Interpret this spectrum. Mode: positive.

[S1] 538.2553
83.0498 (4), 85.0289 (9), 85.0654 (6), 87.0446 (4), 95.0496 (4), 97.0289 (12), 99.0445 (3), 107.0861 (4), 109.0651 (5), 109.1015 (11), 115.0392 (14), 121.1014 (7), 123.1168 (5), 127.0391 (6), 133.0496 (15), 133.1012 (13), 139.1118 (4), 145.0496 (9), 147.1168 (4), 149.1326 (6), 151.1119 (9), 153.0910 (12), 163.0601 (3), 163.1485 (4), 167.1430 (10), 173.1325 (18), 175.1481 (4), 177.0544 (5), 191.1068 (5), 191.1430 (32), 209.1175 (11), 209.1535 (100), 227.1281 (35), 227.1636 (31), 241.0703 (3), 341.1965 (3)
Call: Candidate ion formulas, none certain: C29H36N3O7+, score 0.37. Fragments with one fitting formula: 173.1325 C13H17+, 167.1430 C11H19O+, 151.1119 C10H15O+, 149.1326 C11H17+, 145.0496 C6H9O4+, 133.1012 C10H13+, 133.0496 C5H9O4+, 127.0391 C6H7O3+, 121.1014 C9H13+, 115.0392 C5H7O3+, 109.1015 C8H13+, 109.0651 C7H9O+, 97.0289 C5H5O2+, 85.0654 C5H9O+, 85.0289 C4H5O2+. Observed at 3.8 min.

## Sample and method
Sample origin: Gardenia jasminoides
Instrument: Orbitrap Fusion
Sample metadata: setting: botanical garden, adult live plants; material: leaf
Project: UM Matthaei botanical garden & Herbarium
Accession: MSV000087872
